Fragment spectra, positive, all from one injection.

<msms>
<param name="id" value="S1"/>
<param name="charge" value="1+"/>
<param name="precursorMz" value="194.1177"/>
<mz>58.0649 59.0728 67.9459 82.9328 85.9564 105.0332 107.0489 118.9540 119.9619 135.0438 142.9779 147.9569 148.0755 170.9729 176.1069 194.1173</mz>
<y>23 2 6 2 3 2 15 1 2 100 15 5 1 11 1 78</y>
<annotation>"C3H8N+" "" "" "" "" "" "C7H7O+" "" "" "C8H7O2+" "" "" "" "" "" "C11H16NO2+ (precursor)"</annotation>
</msms>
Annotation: Likely formula C11H16NO2 ([M]+, ion C11H16NO2+). Estimated probability 0.85. tR 1.5 min.
Candidates for C11H16NO2 [M]+, with the chance of each: (4-carboxyphenyl)methyl-trimethylazanium, C[N+](C)(C)Cc1ccc(C(=O)O)cc1 0.56; (3-carboxyphenyl)methyl-trimethylazanium, C[N+](C)(C)Cc1cccc(C(=O)O)c1 0.06; none of these 0.38

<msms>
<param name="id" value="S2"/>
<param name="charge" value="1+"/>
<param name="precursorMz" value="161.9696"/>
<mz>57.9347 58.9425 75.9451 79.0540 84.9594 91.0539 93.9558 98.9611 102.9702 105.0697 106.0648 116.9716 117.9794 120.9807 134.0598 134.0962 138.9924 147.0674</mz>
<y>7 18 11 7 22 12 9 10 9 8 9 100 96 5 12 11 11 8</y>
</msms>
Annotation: Likely inorganic or metal-containing ion. Estimated probability 0.80. tR 1.4 min.

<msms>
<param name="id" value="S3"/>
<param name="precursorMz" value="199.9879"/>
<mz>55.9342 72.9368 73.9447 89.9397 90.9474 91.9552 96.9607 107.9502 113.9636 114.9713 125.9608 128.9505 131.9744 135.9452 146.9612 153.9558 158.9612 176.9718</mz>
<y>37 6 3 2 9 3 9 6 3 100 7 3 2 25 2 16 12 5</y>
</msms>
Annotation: Likely inorganic or metal-containing ion. Estimated probability 0.80. tR 1.3 min.

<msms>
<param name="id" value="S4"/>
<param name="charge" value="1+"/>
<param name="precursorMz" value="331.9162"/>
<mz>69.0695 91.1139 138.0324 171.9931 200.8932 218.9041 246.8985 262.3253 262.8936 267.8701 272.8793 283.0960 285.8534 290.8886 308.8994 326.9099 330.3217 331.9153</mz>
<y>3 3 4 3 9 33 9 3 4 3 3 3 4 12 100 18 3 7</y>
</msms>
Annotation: Likely inorganic or metal-containing ion. Estimated probability 0.80. tR 1.1 min.

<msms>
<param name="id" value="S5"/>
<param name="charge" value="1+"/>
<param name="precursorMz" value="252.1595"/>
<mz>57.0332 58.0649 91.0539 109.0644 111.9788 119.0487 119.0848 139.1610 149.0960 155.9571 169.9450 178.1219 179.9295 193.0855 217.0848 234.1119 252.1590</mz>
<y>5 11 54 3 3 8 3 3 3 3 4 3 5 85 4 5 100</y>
<annotation>"C3H5O+" "C3H8N+" "C7H7+" "" "" "C8H7O+" "" "" "" "" "" "" "" "C11H13O3+" "" "" "C14H22NO3+ (precursor)"</annotation>
</msms>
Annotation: Likely formula C14H22NO3 ([M]+, ion C14H22NO3+). Estimated probability 0.87. tR 1.6 min.
Candidates for C14H22NO3 [M]+, with the chance of each: C[N+](C)(C)CCOC(=O)C(O)Cc1ccccc1 (in silico) 0.14; none of these 0.86

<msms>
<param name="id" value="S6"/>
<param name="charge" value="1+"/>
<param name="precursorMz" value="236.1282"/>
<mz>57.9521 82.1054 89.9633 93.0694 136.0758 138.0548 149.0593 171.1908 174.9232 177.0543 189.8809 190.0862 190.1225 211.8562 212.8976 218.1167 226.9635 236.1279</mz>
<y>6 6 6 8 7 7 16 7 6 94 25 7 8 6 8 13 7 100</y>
<annotation>"" "" "" "C7H9+" "C8H10NO+" "C7H8NO2+" "C9H9O2+" "" "" "C10H9O3+" "" "C11H12NO2+" "C12H16NO+" "" "" "C13H16NO2+" "" "C13H18NO3+ (precursor)"</annotation>
</msms>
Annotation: Likely formula C13H17NO3 ([M+H]+, ion C13H18NO3+). Estimated probability 0.82. tR 1.7 min.

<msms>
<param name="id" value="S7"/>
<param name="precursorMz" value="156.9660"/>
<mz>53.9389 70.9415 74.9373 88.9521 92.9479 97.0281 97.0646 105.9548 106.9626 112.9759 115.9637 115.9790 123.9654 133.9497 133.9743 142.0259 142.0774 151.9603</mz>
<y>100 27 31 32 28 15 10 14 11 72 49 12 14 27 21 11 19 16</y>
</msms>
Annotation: Likely inorganic or metal-containing ion. A better scan would help confirm this. Estimated probability 0.78. tR 1.3 min.

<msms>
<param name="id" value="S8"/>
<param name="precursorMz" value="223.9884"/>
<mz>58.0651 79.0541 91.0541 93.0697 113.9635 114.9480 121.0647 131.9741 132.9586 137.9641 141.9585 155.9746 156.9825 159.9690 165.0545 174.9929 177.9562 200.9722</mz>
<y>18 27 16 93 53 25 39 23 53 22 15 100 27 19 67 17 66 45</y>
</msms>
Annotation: Likely inorganic or metal-containing ion. Estimated probability 0.80. tR 1.7 min.

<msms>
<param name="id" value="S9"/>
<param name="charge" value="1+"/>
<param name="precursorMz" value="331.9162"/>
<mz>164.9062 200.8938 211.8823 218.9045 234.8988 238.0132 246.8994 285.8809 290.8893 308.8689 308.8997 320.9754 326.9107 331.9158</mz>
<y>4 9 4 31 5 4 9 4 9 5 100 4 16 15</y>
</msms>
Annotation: Likely inorganic or metal-containing ion. Estimated probability 0.80. tR 1.7 min.

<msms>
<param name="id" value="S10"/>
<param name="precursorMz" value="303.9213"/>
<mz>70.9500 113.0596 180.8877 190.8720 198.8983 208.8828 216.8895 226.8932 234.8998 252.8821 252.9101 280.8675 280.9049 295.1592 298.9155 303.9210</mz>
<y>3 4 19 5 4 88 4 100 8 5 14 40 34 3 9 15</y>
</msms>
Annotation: Likely inorganic or metal-containing ion. Estimated probability 0.80. tR 1.3 min.

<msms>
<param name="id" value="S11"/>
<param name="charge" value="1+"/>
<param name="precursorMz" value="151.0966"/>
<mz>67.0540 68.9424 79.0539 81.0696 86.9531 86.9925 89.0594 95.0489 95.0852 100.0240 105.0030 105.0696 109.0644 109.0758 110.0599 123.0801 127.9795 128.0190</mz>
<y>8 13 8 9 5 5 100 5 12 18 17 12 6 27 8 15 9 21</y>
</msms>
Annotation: [M+H]+ of C6H14O4, probably Triethylene glycol, OCCOCCOCCO. tR 1.3 min.

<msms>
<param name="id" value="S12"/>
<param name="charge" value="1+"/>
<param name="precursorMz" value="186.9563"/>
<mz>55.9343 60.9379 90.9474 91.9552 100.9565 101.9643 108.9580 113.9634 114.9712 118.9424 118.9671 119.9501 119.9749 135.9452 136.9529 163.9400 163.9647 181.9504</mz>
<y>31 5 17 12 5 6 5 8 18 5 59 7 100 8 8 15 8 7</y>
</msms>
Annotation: Likely inorganic or metal-containing ion. Estimated probability 0.80. tR 1.1 min.

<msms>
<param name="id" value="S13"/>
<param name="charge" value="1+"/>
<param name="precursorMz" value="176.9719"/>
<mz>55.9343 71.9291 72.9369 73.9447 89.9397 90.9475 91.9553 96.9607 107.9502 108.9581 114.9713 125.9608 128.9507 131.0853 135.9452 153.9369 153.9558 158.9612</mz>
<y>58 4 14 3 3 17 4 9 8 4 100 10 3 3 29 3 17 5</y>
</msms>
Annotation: Likely inorganic or metal-containing ion. Estimated probability 0.80. tR 1.6 min.

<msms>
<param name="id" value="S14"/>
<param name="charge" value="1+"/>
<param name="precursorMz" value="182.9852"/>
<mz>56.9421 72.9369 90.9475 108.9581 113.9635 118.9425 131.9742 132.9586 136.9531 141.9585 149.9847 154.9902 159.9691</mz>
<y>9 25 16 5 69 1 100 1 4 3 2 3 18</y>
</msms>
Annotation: Likely inorganic or metal-containing ion. Estimated probability 0.80. tR 1.5 min.

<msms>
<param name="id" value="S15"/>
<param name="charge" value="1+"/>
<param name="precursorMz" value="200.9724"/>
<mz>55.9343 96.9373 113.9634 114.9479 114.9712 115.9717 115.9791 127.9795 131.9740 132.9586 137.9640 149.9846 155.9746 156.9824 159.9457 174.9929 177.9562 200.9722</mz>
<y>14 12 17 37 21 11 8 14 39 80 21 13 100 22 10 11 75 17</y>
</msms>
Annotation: Likely inorganic or metal-containing ion. Estimated probability 0.80. tR 1.4 min.

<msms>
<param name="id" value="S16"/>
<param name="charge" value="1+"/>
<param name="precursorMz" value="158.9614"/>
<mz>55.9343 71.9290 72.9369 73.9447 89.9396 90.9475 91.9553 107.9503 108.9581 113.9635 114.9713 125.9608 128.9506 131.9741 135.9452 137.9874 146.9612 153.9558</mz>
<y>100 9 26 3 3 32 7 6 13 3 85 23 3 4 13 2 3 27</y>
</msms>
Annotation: Likely inorganic or metal-containing ion. Estimated probability 0.80. tR 1.1 min.

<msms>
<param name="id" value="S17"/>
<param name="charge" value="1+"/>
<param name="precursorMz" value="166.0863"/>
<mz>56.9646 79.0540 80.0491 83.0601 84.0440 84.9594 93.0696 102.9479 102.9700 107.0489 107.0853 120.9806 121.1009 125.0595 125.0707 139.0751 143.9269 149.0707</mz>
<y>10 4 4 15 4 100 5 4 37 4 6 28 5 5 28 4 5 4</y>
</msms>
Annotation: The ion is C9H12NO2+. A better scan would help confirm this. Much of the strong signal is not assigned to this ion. tR 1.5 min.

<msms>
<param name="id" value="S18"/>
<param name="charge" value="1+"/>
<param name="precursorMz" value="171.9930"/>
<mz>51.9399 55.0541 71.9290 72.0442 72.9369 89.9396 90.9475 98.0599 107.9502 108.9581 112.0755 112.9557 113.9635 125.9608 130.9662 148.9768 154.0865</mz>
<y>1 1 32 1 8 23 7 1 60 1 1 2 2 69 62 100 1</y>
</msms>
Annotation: Likely inorganic or metal-containing ion. Estimated probability 0.80. tR 1.5 min.

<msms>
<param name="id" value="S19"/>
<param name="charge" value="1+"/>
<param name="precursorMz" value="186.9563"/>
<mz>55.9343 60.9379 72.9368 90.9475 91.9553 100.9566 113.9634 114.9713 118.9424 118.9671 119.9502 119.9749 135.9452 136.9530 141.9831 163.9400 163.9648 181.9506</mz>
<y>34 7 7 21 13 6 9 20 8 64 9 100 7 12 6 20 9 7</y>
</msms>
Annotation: Likely inorganic or metal-containing ion. Estimated probability 0.80. tR 1.5 min.

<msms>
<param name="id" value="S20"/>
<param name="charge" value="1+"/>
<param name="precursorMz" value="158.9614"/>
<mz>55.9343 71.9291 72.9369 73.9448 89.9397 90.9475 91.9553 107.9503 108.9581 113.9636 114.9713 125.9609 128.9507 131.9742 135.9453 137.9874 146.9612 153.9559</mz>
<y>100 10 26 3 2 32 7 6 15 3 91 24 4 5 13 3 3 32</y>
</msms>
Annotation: Likely inorganic or metal-containing ion. Estimated probability 0.80. tR 1.6 min.

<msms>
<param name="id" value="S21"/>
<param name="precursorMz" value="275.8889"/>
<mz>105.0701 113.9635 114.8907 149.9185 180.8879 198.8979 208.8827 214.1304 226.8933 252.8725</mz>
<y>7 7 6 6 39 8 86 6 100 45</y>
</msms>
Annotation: Likely inorganic or metal-containing ion. Estimated probability 0.80. tR 1.2 min.

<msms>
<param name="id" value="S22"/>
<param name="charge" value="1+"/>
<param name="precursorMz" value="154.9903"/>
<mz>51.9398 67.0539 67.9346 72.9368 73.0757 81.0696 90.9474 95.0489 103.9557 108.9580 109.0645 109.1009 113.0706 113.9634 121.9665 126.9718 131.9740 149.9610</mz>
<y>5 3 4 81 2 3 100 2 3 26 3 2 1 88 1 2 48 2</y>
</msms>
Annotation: Likely inorganic or metal-containing ion. Estimated probability 0.80. tR 1.5 min.

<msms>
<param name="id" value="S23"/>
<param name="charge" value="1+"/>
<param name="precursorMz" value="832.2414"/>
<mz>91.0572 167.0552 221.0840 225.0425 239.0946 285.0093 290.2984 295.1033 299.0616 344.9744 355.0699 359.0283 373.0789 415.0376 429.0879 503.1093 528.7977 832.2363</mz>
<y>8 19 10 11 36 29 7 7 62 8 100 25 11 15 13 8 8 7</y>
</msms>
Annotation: Likely siloxane background ion. Estimated probability 0.95. tR 1.6 min.

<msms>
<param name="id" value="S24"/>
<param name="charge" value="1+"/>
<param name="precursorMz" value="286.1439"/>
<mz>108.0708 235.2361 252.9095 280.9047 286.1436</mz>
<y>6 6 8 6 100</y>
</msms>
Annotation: Best ion formula, uncertain: C17H20NO3+. A better scan would help confirm this. tR 1.6 min.

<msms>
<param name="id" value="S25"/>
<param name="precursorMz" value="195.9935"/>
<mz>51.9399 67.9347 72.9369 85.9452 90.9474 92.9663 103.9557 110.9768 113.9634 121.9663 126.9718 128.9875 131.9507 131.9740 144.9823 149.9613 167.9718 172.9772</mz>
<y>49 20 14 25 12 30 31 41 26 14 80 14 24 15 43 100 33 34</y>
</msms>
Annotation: Likely inorganic or metal-containing ion. Estimated probability 0.80. tR 1.6 min.

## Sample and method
Mass spectrometer: Orbitrap Fusion Lumos
Study design: Interlaboratory comparison of LC-MS analysis of marine dissolved organic matter and algal (Synechococcus) extracts. Samples are algal extract (A), marine DOM matrix (M) and mixtures of the two at different ratios, run in replicates alongside blanks and a QC mix.
Method: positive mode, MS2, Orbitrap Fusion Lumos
Run type: blank
Data set: DOM LCMS-Interlab Study 2021 Lab5, version 2
